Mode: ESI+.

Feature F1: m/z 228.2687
strong (>30%): 228.268 [C15H34N+ (precursor)]
medium (5-30%): 116.144 [C7H18N+] 186.222 [C12H28N+]
weak (<5%): 81.070 83.086 [C6H11+] 95.086 97.103 [C7H13+] 102.128 [C6H16N+] 109.101 117.148 144.175 [C9H22N+] 175.150 187.225 193.159
Assignment: The ion is C15H34N+. A better scan would help confirm this. Eluted at 4.5 min.

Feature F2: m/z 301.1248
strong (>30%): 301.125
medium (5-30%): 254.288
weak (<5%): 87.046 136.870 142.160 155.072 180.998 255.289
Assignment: Fragments with one fitting formula: 142.160 C9H20N+, 87.046 C4H7O2+. Eluted at 4.5 min.

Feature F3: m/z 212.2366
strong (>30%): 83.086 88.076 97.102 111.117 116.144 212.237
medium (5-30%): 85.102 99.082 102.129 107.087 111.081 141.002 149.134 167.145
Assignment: Fragments with one fitting formula: 116.144 C7H18N+, 111.117 C8H15+, 102.129 C6H16N+, 97.102 C7H13+, 85.102 C6H13+, 83.086 C6H11+. Ranked ion formulas (unconfirmed): C14H30N+ 0.30. Eluted at 4.5 min.

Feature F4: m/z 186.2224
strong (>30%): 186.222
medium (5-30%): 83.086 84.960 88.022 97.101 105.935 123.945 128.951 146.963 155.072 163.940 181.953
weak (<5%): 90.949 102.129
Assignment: Tentative composition C12H28N+. May be an in-source fragment. Eluted at 4.5 min.

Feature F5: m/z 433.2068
strong (>30%): 155.070 [C8H11O3+] 433.206 [C20H33O10+ (precursor)]
medium (5-30%): 83.050 [C5H7O+] 111.044 [C6H7O2+] 129.055 [C6H9O3+] 156.073 173.081 [C8H13O4+] 217.107 [C10H17O5+] 389.180 [C18H29O9+]
weak (<5%): 127.075 [C7H11O2+]
Assignment: Tentatively 1,4,7,14,17,20-hexaoxacyclohexacosane-8,13,21,26-tetrone, O=C1CCCCC(=O)OCCOCCOC(=O)CCCCC(=O)OCCOCCO1 (C20H32O10, [M+H]+). Eluted at 4.6 min.
Ranked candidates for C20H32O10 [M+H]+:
- 1,4,7,14,17,20-hexaoxacyclohexacosane-8,13,21,26-tetrone, O=C1CCCCC(=O)OCCOCCOC(=O)CCCCC(=O)OCCOCCO1 0.67
- other 0.33

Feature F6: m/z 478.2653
strong (>30%): 155.070 [C8H11O3+] 200.237 [C13H30N+]
medium (5-30%): 111.045 [C6H7O2+] 173.083 [C8H13O4+] 201.243 433.207 [C20H33O10+] 478.270 [C22H40NO10+ (precursor)]
weak (<5%): 119.981 140.069 149.910 162.853 249.794 348.813 434.216
Assignment: The ion is C22H40NO10+. A better scan would help confirm this. Eluted at 4.6 min.

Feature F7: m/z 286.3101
strong (>30%): 286.310 [C18H40NO+ (precursor)]
medium (5-30%): 83.086 [C6H11+] 186.221 [C12H28N+]
weak (<5%): 84.961 99.082 [C6H11O+] 102.129 [C6H16N+] 128.145 [C8H18N+] 187.227 242.215 268.097 268.304
Assignment: Tentative composition C18H40NO+. A better scan would help confirm this. Eluted at 4.6 min.

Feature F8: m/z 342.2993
strong (>30%): 240.232 [C15H30NO+] 278.284 [C19H36N+] 324.289 [C20H38NO2+] 342.300 [C20H40NO3+ (precursor)]
medium (5-30%): 89.061 166.159 [C11H20N+] 279.287 298.113 316.123 325.299
weak (<5%): 151.088 180.176 [C12H22N+] 226.182 [C13H24NO2+] 241.238
Assignment: Ion C20H40NO3+, likely [M+H]+ of C20H39NO3; structure open. A better scan would help confirm this. Eluted at 4.6 min.

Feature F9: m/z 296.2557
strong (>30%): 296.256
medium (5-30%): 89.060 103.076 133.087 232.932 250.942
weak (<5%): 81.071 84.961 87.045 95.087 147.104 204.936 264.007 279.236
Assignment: Fragments with one fitting formula: 95.087 C7H11+, 89.060 C4H9O2+, 87.045 C4H7O2+, 81.071 C6H9+. Possible markers: 89.060 (polyethylene glycol unit). Eluted at 4.7 min.

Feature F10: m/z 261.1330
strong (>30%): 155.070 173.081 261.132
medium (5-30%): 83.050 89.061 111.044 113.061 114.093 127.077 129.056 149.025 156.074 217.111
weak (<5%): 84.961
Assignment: Reads as magnesium adduct ion (MgC12H19N3O2+). Eluted at 4.7 min.

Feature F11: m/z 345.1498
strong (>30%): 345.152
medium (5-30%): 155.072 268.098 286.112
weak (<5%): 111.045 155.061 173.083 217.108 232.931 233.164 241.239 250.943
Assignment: The ion is C14H26NaO8+. This ion alone may not settle the call. Eluted at 4.7 min.

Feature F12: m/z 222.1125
strong (>30%): 149.023 [C8H5O3+] 155.975 222.112 [C12H16NO3+ (precursor)]
medium (5-30%): 91.055 [C7H7+] 119.049 [C8H7O+] 156.982 163.039 [C9H7O3+] 165.057 [C9H9O3+] 176.983 177.054 [C10H9O3+] 177.956 178.123 [C11H16NO+] 200.000 200.975
Assignment: Tentative composition C12H16NO3+. Eluted at 4.7 min.

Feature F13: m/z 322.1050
strong (>30%): 217.107 322.104 [C17H17NNaO4+ (precursor)]
medium (5-30%): 111.044 [C6H7O2+] 155.070 173.081
weak (<5%): 83.050 [C5H7O+] 89.061 101.061 [C5H9O2+] 129.055 199.099 218.114 261.133
Assignment: Ion C17H17NNaO4+, likely [M+Na]+ of C17H17NO4; structure open. This ion alone may not settle the call. Eluted at 4.8 min.

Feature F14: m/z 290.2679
strong (>30%): 242.248 [C15H32NO+] 290.268 [C16H36NO3+ (precursor)]
medium (5-30%): 88.077 [C4H10NO+] 114.092 [C6H12NO+] 122.083 [C4H12NO3+] 158.118 [C8H16NO2+] 243.255
weak (<5%): 83.086 [C6H11+] 84.961 90.978 101.868 118.088 [C5H12NO2+] 140.070 159.123
Assignment: Ion C16H36NO3+, likely [M+H]+ of C16H35NO3; structure open. A better scan would help confirm this. Eluted at 4.8 min.
Ranked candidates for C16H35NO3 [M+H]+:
- N,N-bis(2-hydroxyethyl)dodecan-1-amine oxide, CCCCCCCCCCCC[N+]([O-])(CCO)CCO 0.38
- other 0.62

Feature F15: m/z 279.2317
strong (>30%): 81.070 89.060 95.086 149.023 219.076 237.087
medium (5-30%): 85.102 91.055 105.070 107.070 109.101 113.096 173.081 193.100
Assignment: The ion is C18H31O2+. A better scan would help confirm this. Eluted at 4.8 min.

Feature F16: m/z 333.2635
strong (>30%): 81.070 [C6H9+] 95.086 [C7H11+] 109.101 [C8H13+] 113.096 [C7H13O+] 279.231 [C18H31O2+]
medium (5-30%): 85.102 [C6H13+] 93.070 [C7H9+] 121.101 [C9H13+] 123.117 [C9H15+] 127.112 [C8H15O+] 133.101 [C10H13+] 135.117 [C10H15+] 261.222 [C18H29O+] 280.235
Assignment: Ion C18H37O5+, likely [M+H]+ of C18H36O5; structure open. Likely class: Fatty Acyls. Eluted at 4.8 min.
Ranked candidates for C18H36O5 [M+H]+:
- 9,11,12-trihydroxyoctadecanoic acid, CCCCCCC(O)C(O)CC(O)CCCCCCCC(=O)O 0.09
- 10,11,12-trihydroxyoctadecanoic acid, CCCCCCC(O)C(O)C(O)CCCCCCCCC(=O)O 0.06
- 9,10,12-trihydroxyoctadecanoic acid, CCCCCCC(O)CC(O)C(O)CCCCCCCC(=O)O 0.05
- other 0.80

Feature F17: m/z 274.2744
strong (>30%): 274.274 [C16H36NO2+ (precursor)]
medium (5-30%): 88.076 106.087 256.263 [C16H34NO+]
weak (<5%): 83.087 [C6H11+] 84.961 95.087 [C7H11+] 102.092 204.935 210.224 [C14H28N+] 232.931 250.941 255.253 257.270
Assignment: The ion is C16H36NO2+. A better scan would help confirm this. Eluted at 4.9 min.

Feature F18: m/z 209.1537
strong (>30%): 209.153 [C13H21O2+ (precursor)]
medium (5-30%): 95.087 [C7H11+] 103.077 [C5H11O2+] 149.062 192.105 203.941
weak (<5%): 80.949 81.071 [C6H9+] 89.061 109.103 [C8H13+] 133.087 149.072 151.040 193.123 [C12H17O2+]
Assignment: The ion is C13H21O2+. A better scan would help confirm this. Eluted at 4.9 min.

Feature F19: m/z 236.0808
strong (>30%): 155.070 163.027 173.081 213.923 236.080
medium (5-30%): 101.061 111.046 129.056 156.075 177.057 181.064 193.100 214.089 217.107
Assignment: Unknown. Eluted at 4.9 min.

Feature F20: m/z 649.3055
strong (>30%): 155.070 [C8H11O3+] 217.107 [C10H17O5+]
medium (5-30%): 83.050 [C5H7O+] 111.045 [C6H7O2+] 156.076 173.081 [C8H13O4+] 649.303 [C30H49O15+ (precursor)]
weak (<5%): 127.077 605.282
Assignment: Tentative composition C30H49O15+. Eluted at 4.9 min.
Ranked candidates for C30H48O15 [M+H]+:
- O=C1CCCCC(=O)OCCOCCOC(=O)CCCCC(=O)OCCOCCOC(=O)CCCCC(=O)OCCOCCO1 (in silico) 0.22
- other 0.78

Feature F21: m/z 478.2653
strong (>30%): 155.070 [C8H11O3+] 242.283 [C16H36N+] 433.206 [C20H33O10+]
medium (5-30%): 111.046 [C6H7O2+] 173.082 [C8H13O4+] 200.239 [C13H30N+] 243.290 265.890 278.126 [C11H20NO7+] 312.146 478.270 [C22H40NO10+ (precursor)]
Assignment: The ion is C22H40NO10+. A better scan would help confirm this. Eluted at 4.9 min.

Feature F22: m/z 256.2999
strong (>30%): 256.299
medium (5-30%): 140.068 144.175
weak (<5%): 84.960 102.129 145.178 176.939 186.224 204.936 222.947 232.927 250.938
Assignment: The ion is C17H38N+. A better scan would help confirm this. Eluted at 5.0 min.

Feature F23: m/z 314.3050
strong (>30%): 268.299 [C18H38N+] 314.305 [C19H40NO2+ (precursor)]
medium (5-30%): 103.077 [C5H11O2+] 139.088 149.062 269.303
weak (<5%): 89.061 105.035 133.087 138.056 184.208 [C12H26N+] 198.224 [C13H28N+] 297.194 308.904
Assignment: Ion C19H40NO2+, likely [M+H]+ of C19H39NO2; structure open. A better scan would help confirm this. Eluted at 5.0 min.
Ranked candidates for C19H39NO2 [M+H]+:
- CCCCCCCCCCCC(NCCCCCC)C(=O)O (in silico) 0.11
- other 0.89

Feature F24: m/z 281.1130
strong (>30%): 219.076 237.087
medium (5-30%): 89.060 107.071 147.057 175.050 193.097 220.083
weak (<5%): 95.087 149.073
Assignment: Ranked ion formulas (unconfirmed): C13H17N2O5+ 0.53. If right, neutral C13H16N2O5, [M+H]+. If C13H17N2O5+: main product ions: 237.087 C11H13N2O4+, 219.076 C11H11N2O3+, 193.097 C10H13N2O2+, 175.050 C9H7N2O2+, 147.057 C8H7N2O+, 107.071 C4H11O3+, 89.060 C4H9O2+. Eluted at 5.1 min.

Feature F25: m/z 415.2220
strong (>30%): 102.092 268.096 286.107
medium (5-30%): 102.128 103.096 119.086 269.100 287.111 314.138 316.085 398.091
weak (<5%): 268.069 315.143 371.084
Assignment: Fragments with one fitting formula: 102.128 C6H16N+. Ranked ion formulas (unconfirmed): C23H31N2O5+ 0.09. Eluted at 5.1 min.

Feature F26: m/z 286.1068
strong (>30%): 268.096 [C16H14NO3+] 286.107 [C16H16NO4+ (precursor)]
medium (5-30%): 268.300 269.100
weak (<5%): 186.225 212.110 257.053 268.069 275.063
Assignment: Tentatively Coumarin 343, O=C(O)c1cc2cc3c4c(c2oc1=O)CCCN4CCC3 (C16H15NO4, [M+H]+). A better scan would help confirm this. Eluted at 5.1 min.
Ranked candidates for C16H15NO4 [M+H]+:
- Coumarin 343, O=C(O)c1cc2cc3c4c(c2oc1=O)CCCN4CCC3 0.69
- other 0.31

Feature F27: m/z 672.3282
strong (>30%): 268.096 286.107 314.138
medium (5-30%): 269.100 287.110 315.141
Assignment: Tentative composition C30H51NNaO14+. This ion alone may not settle the call. Eluted at 5.1 min.

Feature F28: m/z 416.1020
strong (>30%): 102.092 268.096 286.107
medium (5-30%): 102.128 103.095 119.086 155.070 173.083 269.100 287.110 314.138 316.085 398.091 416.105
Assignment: Losses from the precursor: H2O to 398.091. Fragments with one fitting formula: 102.128 C6H16N+. Ranked ion formulas (unconfirmed): C17H24NO7P2+ 0.20. Eluted at 5.2 min.

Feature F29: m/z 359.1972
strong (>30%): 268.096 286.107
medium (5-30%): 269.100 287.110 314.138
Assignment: Tentative composition C20H27N2O4+. Much of the strong signal is not assigned to this ion. Eluted at 5.2 min.

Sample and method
MS platform: Q Exactive
Preparation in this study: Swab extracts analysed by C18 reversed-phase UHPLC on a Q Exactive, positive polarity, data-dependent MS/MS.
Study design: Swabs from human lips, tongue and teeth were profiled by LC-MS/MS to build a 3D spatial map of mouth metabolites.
Method: C18 RP-UHPLC, Q Exactive, positive mode
Run type: standard
Project: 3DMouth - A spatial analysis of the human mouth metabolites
